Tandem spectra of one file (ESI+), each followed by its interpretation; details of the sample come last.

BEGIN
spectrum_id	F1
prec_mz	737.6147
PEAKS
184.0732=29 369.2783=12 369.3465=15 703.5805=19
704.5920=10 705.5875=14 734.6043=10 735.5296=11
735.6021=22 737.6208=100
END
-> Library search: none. Formula: undetermined. Precursor loses CH4O to 705.5875. Retention 528 s.

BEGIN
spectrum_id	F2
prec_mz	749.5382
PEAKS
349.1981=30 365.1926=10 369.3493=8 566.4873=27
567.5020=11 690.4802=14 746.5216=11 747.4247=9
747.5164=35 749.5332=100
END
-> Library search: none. Formula: undetermined. Retention 543 s.

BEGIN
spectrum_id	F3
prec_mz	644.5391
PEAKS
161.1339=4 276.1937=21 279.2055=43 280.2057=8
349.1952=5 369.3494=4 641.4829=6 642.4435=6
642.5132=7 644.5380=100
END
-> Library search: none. Formula: undetermined. Retention 515 s.

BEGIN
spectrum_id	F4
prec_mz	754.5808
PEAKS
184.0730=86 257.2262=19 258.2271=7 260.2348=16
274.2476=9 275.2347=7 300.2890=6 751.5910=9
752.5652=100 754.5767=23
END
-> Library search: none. Formula candidates: C43H80NO9+ 0.41. Retention 522 s.

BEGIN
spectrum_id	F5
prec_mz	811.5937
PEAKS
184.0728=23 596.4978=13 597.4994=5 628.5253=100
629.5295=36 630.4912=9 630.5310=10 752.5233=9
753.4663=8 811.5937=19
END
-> A weak lead: SM 38:2;O4, C43H85N2O8P, [M+Na]+. Retention 482 s.

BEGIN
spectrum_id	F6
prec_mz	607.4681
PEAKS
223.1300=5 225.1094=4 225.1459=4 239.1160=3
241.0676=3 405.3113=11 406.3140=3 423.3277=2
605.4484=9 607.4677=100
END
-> Composition C38H64NaO4+; not identified further. A better scan would help confirm this. Retention 572 s.

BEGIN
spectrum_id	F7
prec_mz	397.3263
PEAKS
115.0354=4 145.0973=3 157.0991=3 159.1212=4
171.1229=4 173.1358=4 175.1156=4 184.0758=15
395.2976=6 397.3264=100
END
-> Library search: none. Formula: undetermined. Retention 473 s.

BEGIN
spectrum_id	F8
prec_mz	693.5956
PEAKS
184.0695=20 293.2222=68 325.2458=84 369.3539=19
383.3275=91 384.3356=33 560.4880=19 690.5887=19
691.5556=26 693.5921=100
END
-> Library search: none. Formula: undetermined. Retention 573 s.

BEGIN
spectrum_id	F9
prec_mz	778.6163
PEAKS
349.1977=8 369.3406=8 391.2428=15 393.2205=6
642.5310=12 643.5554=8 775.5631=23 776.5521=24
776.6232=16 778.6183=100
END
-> Ion formula probably C46H84NO8+. A better scan would help confirm this. Retention 577 s.

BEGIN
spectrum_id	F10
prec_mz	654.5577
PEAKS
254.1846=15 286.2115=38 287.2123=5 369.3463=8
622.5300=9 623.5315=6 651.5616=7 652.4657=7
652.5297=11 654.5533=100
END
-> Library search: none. Formula: undetermined. Precursor loses CH4O to 622.5300. Retention 502 s.

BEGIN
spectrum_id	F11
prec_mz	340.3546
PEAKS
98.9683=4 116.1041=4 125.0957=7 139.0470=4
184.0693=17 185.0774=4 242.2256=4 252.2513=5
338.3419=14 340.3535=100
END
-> Ion formula probably C22H46NO+. A better scan would help confirm this. Retention 527 s.

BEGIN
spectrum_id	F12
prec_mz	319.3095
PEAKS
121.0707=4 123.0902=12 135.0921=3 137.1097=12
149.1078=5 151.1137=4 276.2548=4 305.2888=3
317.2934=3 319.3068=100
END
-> Ion formula probably C21H39N2+. A better scan would help confirm this. Retention 517 s.

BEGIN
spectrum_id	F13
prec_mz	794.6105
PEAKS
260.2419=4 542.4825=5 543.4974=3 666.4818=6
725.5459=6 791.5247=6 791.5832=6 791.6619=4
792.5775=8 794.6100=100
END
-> Ion formula probably C46H85NO7P+. A better scan would help confirm this. Retention 569 s.

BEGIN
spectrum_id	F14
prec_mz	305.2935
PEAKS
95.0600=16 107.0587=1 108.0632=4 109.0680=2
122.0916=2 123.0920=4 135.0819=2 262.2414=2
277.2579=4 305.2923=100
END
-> Ion C20H37N2+, likely [M+H]+ of C20H36N2; structure open. A better scan would help confirm this. Retention 520 s.
Structure candidates for C20H36N2 [M+H]+, most likely first: 2-hexadecylpyrazine, CCCCCCCCCCCCCCCCc1cnccn1 (0.41); 2-heptadec-1-enyl-1H-imidazole, CCCCCCCCCCCCCCCC=Cc1ncc[nH]1 (0.10); 2-hexadecylpyrimidine, CCCCCCCCCCCCCCCCc1ncccn1 (0.04); 4-hexadecylpyrimidine, CCCCCCCCCCCCCCCCc1ccncn1 (0.04); other (0.41)

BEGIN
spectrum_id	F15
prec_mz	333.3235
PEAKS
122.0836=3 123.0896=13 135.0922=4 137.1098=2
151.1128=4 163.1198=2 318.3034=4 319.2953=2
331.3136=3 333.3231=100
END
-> Ion formula probably C22H41N2+. Retention 535 s.

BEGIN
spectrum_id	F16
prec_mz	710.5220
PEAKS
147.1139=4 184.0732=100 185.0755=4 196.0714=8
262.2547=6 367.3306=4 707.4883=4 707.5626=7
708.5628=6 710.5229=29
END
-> Ion formula probably C37H74N3NaO6P+. This ion alone may not settle the call. Retention 489 s.

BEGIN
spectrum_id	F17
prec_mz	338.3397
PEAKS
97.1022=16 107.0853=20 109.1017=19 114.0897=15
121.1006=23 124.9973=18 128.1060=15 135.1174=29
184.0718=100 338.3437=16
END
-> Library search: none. Formula: undetermined. By mass alone: 135.1174 C10H15+, 109.1017 C8H13+, 107.0853 C8H11+, 97.1022 C7H13+. Retention 496 s.

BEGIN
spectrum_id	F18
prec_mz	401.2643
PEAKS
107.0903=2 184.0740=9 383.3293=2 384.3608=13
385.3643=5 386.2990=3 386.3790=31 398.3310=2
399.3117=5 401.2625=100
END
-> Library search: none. Formula: undetermined. Retention 472 s.

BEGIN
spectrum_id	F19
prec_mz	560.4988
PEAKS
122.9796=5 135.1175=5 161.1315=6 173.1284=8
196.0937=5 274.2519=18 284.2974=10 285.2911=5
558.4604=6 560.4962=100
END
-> Ion formula probably C36H66NO3+. A better scan would help confirm this. Retention 569 s.

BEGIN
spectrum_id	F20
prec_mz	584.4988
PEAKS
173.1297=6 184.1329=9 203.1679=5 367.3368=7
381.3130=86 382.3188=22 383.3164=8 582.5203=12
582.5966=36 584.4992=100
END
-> Ion formula probably C38H66NO3+. A better scan would help confirm this. Retention 556 s.

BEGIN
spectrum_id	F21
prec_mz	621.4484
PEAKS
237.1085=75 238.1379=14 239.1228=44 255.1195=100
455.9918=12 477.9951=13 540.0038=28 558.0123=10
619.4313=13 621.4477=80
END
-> Ion formula probably C38H62NaO5+. This ion alone may not settle the call. Retention 550 s.

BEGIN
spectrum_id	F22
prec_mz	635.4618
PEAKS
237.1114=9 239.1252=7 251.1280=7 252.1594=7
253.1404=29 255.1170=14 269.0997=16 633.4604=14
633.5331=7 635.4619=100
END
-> Ion formula probably C34H68O8P+. A better scan would help confirm this. Retention 560 s.

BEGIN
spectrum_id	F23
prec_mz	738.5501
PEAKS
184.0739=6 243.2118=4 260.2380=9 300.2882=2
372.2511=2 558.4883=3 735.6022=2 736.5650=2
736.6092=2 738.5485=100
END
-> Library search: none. Formula: undetermined. Precursor loses C6H12O6 to 558.4883. Retention 511 s.

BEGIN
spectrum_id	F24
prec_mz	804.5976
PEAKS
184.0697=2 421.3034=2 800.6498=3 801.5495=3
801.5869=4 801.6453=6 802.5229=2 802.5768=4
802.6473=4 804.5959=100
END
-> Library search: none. Formula: undetermined. Retention 547 s.

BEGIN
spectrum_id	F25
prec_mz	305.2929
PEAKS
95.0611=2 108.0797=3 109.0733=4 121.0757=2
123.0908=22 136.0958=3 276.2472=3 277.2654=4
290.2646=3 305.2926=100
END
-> Ion formula probably C20H37N2+. A better scan would help confirm this. Retention 513 s.
Structure candidates for C20H36N2 [M+H]+, most likely first: 4-N-tetradecylbenzene-1,4-diamine, CCCCCCCCCCCCCCNc1ccc(N)cc1 (0.31); other (0.69)

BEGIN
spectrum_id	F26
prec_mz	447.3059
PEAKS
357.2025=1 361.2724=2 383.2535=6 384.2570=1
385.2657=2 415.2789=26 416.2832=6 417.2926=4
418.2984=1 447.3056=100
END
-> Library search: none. Formula candidates: C22H43N2O7+ 0.09. Precursor loses CH4O to 415.2789. Retention 462 s.

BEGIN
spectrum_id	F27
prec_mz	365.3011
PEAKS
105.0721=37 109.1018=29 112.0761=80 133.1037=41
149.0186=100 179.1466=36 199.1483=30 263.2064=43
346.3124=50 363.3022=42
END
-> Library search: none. Formula: undetermined. By mass alone: 109.1018 C8H13+. Retention 465 s.

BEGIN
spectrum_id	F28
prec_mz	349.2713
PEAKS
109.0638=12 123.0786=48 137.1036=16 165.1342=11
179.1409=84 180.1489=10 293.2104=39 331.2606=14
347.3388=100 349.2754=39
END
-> Main product ions: 293.2104 C18H29O3+, 179.1409 C12H19O+, 123.0786 C8H11O+. Ion formula probably C22H37O3+. Retention 559 s.
Structure candidates for C22H36O3 [M+H]+, most likely first: CCCC=Cc1oc(CCCCCCCCCCC(=O)O)c(C)c1C (0.22); 12,15-Epoxy-13,14-dimethyleicosa-10,12,14-trienoic acid, CCCCCc1oc(C=CCCCCCCCCC(=O)O)c(C)c1C (0.12); other (0.66)

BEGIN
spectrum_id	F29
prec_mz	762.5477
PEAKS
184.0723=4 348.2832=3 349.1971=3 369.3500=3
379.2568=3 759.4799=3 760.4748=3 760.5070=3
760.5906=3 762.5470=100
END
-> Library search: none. Formula: undetermined. Retention 508 s.

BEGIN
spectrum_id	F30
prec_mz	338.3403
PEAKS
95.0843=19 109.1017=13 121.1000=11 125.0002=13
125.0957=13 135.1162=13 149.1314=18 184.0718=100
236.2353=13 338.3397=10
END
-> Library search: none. Formula: undetermined. By mass alone: 109.1017 C8H13+. Retention 495 s.

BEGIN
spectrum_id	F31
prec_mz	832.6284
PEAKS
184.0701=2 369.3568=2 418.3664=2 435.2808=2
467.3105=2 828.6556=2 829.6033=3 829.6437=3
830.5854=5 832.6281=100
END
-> Ion formula probably C48H87N3O6P+. This ion alone may not settle the call. Retention 578 s.

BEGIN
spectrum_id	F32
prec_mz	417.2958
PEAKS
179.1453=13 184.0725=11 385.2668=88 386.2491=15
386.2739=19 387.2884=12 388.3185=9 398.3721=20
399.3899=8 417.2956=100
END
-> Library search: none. Formula: undetermined. Retention 484 s.

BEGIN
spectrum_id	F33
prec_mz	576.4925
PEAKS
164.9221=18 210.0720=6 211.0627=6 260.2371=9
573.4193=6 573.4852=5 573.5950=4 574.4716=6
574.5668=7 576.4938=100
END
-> Composition C34H67NNaO4+; not identified further. This ion alone may not settle the call. Retention 547 s.

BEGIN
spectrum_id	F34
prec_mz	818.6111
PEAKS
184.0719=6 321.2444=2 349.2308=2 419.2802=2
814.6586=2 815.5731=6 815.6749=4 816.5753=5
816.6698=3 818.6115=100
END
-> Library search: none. Formula: undetermined. Retention 561 s.

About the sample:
Source given for the study: animalia
Acquired on: maXis
Preparation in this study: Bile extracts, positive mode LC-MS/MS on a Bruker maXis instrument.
Sample metadata: method: positive mode LC-MS/MS, maXis; material: intestine
Title: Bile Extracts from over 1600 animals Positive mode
